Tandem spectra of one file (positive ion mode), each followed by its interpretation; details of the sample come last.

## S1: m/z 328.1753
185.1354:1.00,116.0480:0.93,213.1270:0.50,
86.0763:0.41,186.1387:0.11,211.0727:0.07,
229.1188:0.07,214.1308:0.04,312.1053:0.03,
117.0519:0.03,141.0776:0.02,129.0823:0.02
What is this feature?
Candidate ion formulas, none certain: C20H26NOS+ 0.09. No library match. RT = 104 s

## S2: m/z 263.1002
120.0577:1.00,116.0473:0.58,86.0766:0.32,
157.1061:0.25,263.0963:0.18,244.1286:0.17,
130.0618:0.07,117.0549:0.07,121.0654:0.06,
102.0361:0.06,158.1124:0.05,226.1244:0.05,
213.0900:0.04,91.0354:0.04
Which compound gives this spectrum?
Best ion formula, uncertain: C13H15N2O4+. A better scan would help confirm this. Confidence 0.64. RT = 104 s.
Annotated peaks: 117.0549: C5H9O3+ | 120.0577: C8H8O+• | 121.0654: C8H9O+
Structure candidates for C13H14N2O4 [M+H]+, most likely first: O=C(O)CC1NC(=O)C(Cc2ccccc2)NC1=O: 0.11 | none of these: 0.89

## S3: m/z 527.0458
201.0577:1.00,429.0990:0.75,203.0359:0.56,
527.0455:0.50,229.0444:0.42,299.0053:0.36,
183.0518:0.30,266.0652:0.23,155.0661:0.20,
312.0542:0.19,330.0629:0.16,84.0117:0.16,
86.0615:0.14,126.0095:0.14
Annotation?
Candidate ion formulas, none certain: C16H21N2O14P2+ 0.21. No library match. RT = 127 s

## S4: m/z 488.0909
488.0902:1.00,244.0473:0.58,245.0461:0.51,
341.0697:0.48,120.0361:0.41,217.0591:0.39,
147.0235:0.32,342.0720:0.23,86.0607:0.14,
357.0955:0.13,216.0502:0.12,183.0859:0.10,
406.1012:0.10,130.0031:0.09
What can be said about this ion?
Low-mass fragments fit 86.0607 C4H8NO+. No formula scored well. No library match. RT = 129 s

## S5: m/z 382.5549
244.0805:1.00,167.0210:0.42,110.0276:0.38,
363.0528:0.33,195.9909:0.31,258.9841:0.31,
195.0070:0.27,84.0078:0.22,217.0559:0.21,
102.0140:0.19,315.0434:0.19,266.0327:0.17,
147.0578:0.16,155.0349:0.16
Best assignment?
Low-mass fragments fit 84.0078 C3H2NO2+. No formula scored well. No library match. RT = 130 s

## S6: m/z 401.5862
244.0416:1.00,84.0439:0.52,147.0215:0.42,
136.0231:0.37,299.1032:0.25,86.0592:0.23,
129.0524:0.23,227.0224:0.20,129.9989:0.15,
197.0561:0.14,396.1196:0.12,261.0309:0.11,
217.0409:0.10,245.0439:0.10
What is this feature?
Low-mass fragments fit 86.0592 C4H8NO+, 84.0439 C4H6NO+. Possible markers: 84.0439 (glutamate or glutamine fragment). No formula scored well. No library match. RT = 131 s

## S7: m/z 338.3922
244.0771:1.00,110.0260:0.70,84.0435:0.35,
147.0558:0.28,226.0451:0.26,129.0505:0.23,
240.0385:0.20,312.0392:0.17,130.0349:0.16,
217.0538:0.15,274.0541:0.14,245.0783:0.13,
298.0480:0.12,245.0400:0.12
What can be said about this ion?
No formula scored well. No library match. RT = 132 s

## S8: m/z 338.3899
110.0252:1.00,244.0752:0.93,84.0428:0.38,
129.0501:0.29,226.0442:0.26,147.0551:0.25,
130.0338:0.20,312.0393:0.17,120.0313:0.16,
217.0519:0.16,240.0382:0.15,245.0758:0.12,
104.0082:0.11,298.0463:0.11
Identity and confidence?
No formula scored well. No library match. RT = 133 s

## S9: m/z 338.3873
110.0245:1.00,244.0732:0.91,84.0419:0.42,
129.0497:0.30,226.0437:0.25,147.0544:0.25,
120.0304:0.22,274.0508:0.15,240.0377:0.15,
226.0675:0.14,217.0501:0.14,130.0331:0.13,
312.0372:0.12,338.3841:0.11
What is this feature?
Low-mass fragments fit 110.0245 C5H4NO2+. No formula scored well. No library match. RT = 134 s

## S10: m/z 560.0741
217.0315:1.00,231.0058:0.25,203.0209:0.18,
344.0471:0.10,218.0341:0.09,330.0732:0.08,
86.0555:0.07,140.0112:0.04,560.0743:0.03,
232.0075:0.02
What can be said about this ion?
Candidate ion formulas, none certain: C18H26NO15S2+ 0.10. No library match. RT = 136 s

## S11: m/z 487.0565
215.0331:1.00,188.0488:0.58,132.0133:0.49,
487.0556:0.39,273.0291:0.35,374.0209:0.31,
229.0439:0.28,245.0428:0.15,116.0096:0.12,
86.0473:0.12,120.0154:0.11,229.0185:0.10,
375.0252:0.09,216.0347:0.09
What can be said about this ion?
Candidate ion formulas, none certain: C23H14F3N2O5S+ 0.43. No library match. RT = 177 s

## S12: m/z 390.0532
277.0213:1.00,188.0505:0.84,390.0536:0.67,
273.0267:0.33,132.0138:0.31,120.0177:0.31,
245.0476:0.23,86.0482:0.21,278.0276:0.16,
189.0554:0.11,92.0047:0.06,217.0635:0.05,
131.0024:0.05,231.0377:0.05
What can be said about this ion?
Candidate ion formulas, none certain: C18H11F3N3O2S+ 0.75. The first would be C18H10F3N3O2S as [M+H]+. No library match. RT = 185 s

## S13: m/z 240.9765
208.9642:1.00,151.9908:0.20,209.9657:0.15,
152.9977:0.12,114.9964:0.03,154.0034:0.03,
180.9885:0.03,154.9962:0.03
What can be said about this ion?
Reads as inorganic or metal-containing ion. Confidence 0.80. RT = 217 s

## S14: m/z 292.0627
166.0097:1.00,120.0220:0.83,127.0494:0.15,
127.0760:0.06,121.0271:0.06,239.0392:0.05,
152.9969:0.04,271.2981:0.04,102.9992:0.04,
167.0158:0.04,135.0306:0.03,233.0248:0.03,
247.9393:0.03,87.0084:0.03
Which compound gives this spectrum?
Low-mass fragments fit 127.0760 C7H11O2+, 127.0494 C5H7N2O2+. No formula scored well. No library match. RT = 229 s

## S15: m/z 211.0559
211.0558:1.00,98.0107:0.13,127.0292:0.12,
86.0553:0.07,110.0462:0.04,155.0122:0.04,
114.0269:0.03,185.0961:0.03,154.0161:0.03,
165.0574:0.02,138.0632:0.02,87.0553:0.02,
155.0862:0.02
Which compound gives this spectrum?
No formula scored well. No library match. RT = 253 s

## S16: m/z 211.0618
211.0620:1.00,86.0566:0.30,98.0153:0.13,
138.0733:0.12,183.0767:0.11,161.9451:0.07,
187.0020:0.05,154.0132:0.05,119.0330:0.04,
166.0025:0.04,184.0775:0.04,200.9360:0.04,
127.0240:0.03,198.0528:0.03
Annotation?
Losses from the precursor: C2H7N to 166.0025. No formula scored well. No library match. RT = 277 s

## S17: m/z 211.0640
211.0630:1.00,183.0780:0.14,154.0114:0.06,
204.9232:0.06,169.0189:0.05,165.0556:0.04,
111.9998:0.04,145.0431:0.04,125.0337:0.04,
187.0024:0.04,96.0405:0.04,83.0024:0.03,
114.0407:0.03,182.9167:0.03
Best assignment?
No formula scored well. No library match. RT = 288 s

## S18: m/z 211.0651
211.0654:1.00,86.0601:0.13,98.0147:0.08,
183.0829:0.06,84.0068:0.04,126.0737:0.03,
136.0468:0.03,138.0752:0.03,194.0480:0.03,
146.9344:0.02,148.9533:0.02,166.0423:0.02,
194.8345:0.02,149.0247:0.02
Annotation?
Losses from the precursor: CH3NO to 166.0423. No formula scored well. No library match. RT = 292 s

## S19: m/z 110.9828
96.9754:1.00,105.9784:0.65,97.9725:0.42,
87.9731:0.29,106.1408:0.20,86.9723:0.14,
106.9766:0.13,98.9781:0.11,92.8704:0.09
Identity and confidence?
Reads as inorganic or metal-containing ion. Confidence 0.80. RT = 347 s

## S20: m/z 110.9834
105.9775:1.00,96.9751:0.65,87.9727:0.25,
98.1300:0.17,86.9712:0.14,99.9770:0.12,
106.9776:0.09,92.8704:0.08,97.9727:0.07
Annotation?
Reads as inorganic or metal-containing ion. Confidence 0.80. RT = 351 s

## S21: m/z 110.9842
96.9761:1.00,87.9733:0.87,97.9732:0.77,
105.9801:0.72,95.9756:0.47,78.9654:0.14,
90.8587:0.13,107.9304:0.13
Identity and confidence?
Reads as inorganic or metal-containing ion. Confidence 0.80. RT = 358 s

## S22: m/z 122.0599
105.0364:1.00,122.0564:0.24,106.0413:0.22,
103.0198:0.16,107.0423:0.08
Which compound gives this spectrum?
The ion is C7H8NO+. RT = 374 s

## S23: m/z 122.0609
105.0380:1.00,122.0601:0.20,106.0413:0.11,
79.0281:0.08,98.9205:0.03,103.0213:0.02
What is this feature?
Best ion formula, uncertain: C7H8NO+. A better scan would help confirm this. RT = 384 s

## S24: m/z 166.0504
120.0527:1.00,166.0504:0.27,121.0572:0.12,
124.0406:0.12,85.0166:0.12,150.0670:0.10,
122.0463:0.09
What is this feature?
Best ion formula, uncertain: C8H8NO3+. Some main peaks are unassigned, so the spectrum may be mixed. RT = 426 s

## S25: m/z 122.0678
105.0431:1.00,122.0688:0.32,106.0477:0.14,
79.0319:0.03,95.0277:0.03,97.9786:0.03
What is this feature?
Candidate ion formulas, none certain: C4H9N3Na+ 0.20. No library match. RT = 429 s

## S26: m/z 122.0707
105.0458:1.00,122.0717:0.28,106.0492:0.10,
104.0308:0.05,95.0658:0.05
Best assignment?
The ion is C6H8N3+. A better scan would help confirm this. RT = 449 s

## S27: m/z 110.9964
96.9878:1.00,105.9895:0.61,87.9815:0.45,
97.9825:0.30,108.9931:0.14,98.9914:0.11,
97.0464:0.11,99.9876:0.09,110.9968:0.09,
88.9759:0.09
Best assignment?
Reads as inorganic or metal-containing ion. Confidence 0.80. RT = 452 s

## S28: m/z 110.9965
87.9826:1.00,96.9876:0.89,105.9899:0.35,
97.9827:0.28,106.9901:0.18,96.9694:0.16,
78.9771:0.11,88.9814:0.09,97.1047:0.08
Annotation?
Reads as inorganic or metal-containing ion. Confidence 0.80. RT = 453 s

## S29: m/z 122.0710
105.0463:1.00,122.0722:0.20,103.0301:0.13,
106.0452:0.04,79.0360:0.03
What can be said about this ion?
Likely formula C6H7N3 ([M+H]+, ion C6H8N3+). RT = 453 s

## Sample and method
Study organism: Homo sapiens
MS platform: maXis
Setting: aerobic
Method: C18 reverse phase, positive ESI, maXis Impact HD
Strain: Staphylococcus epidermidis NIHLM001
Medium: tryptic soy broth
Material: culture supernatant
Extract: SPE, 100% methanol elution
Project: HMP cultures full set
Accession: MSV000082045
